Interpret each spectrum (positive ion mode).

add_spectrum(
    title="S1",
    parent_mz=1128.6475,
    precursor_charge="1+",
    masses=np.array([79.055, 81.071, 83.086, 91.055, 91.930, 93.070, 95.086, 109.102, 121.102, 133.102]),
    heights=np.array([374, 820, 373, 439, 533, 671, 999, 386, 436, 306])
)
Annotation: Fragments with one fitting formula: 133.102 C10H13+, 121.102 C9H13+, 109.102 C8H13+, 95.086 C7H11+, 93.070 C7H9+, 91.055 C7H7+, 83.086 C6H11+, 81.071 C6H9+, 79.055 C6H7+. Formula: undetermined. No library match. Observed at 13.7 min.

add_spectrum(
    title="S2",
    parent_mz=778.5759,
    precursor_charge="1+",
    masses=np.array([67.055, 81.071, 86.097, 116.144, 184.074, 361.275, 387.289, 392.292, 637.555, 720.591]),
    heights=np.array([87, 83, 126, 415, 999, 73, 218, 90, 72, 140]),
    ann=["C5H7+", "C6H9+", "C5H12N+", "C7H18N+", "C5H15NO4P+", "C23H37O3+", "C25H39O3+", "C20H43NO4P+", "", ""]
)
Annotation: Ion formula probably C45H81NO7P+. A better scan would help confirm this. Estimated probability 0.70. Observed at 13.5 min.

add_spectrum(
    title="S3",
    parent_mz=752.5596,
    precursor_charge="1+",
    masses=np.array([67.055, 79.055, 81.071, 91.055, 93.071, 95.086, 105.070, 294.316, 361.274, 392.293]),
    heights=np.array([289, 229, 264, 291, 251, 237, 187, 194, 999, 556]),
    ann=["C5H7+", "C6H7+", "C6H9+", "C7H7+", "C7H9+", "C7H11+", "C8H9+", "C20H40N+", "C23H37O3+", "C20H43NO4P+"]
)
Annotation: Tentatively the lipid PE O-38:5 (C43H78NO7P, [M+H]+). Estimated probability 0.55. Observed at 13.4 min.

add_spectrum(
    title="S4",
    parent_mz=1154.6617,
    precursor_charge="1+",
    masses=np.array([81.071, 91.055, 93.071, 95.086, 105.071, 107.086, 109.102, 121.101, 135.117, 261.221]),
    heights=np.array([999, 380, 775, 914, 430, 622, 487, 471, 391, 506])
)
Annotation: Fragments with one fitting formula: 109.102 C8H13+, 107.086 C8H11+, 105.071 C8H9+, 95.086 C7H11+, 93.071 C7H9+, 91.055 C7H7+, 81.071 C6H9+. Formula: undetermined. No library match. Observed at 13.5 min.

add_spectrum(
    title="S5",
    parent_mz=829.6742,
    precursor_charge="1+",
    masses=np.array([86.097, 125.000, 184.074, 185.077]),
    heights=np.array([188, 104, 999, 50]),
    ann=["C5H12N+", "C2H6O4P+", "C5H15NO4P+", ""]
)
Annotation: Ion formula probably C47H94N2O7P+. Estimated probability 0.64. Observed at 13.4 min.

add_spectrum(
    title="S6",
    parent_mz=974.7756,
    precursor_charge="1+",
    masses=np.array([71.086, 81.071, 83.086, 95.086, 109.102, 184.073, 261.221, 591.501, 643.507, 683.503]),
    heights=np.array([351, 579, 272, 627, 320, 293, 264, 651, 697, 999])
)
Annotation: Fragments with one fitting formula: 109.102 C8H13+, 95.086 C7H11+, 83.086 C6H11+, 81.071 C6H9+, 71.086 C5H11+. Formula: undetermined. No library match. Observed at 13.7 min.

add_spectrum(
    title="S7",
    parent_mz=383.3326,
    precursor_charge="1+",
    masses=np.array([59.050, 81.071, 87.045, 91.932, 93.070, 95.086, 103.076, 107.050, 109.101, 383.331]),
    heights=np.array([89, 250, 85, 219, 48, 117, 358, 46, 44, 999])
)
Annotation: The ion is C27H43O+. A better scan would help confirm this. Observed at 13.4 min.

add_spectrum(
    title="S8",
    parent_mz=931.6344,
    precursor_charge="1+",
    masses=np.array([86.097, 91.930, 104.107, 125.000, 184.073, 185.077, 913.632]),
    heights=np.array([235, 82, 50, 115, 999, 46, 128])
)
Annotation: Losses from the precursor: H2O to 913.632. Fragments with one fitting formula: 86.097 C5H12N+. Formula: undetermined. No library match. Observed at 13.5 min.

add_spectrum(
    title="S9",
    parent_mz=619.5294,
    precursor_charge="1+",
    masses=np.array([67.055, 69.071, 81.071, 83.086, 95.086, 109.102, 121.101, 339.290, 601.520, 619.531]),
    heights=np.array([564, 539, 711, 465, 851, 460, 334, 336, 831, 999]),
    ann=["C5H7+", "C5H9+", "C6H9+", "C6H11+", "C7H11+", "C8H13+", "C9H13+", "C21H39O3+", "C39H69O4+ (H2O lost)", "C39H71O5+ (precursor)"]
)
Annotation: Ion C39H71O5+, likely [M+H]+ of C39H70O5; structure open. Estimated probability 0.82. Observed at 13.6 min.

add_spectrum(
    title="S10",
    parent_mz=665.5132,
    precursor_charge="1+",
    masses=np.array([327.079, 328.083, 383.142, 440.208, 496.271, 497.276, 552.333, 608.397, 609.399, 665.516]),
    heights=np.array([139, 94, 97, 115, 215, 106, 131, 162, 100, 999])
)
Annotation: The ion is C41H70NaO5+. This ion alone may not settle the call. Observed at 13.5 min.

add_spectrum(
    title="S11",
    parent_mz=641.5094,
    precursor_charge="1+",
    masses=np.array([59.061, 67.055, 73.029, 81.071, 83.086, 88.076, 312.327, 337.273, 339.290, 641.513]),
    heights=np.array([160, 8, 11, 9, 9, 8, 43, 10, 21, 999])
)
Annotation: Ion formula probably C39H70NaO5+. Observed at 13.6 min.

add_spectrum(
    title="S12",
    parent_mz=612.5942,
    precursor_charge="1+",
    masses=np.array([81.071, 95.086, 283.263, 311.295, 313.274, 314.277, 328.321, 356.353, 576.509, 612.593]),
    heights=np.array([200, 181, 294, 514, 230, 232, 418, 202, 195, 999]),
    ann=["C6H9+", "C7H11+", "C18H35O2+", "C20H39O2+", "C19H37O3+", "", "C20H42NO2+", "C22H46NO2+", "", "C38H78NO4+ (precursor)"]
)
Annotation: Ion formula probably C38H78NO4+. Estimated probability 0.82. Observed at 13.7 min.

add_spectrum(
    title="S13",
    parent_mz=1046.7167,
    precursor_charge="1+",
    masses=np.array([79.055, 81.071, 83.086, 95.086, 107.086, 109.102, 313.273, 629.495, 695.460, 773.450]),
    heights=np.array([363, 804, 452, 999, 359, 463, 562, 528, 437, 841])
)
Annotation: Fragments with one fitting formula: 109.102 C8H13+, 107.086 C8H11+, 95.086 C7H11+, 83.086 C6H11+, 81.071 C6H9+, 79.055 C6H7+. Formula: undetermined. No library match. Observed at 13.6 min.

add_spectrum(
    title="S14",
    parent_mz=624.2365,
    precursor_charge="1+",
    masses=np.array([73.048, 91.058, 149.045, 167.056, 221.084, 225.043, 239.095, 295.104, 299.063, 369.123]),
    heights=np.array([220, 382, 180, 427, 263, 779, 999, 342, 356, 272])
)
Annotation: Reads as siloxane background ion. Estimated probability 0.95. Observed at 13.6 min.

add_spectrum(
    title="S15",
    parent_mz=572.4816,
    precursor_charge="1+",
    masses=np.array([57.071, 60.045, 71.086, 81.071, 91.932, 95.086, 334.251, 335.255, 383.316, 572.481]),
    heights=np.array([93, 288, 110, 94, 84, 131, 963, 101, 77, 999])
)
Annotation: Fragments with one fitting formula: 95.086 C7H11+, 81.071 C6H9+, 71.086 C5H11+, 60.045 C2H6NO+, 57.071 C4H9+. Tentative formulas, best first: C33H67NO4P+ (score 0.12, explains 90%). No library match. Observed at 13.5 min.

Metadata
Organism or sample type: Homo sapiens
Instrument: Q-Exactive
Preparation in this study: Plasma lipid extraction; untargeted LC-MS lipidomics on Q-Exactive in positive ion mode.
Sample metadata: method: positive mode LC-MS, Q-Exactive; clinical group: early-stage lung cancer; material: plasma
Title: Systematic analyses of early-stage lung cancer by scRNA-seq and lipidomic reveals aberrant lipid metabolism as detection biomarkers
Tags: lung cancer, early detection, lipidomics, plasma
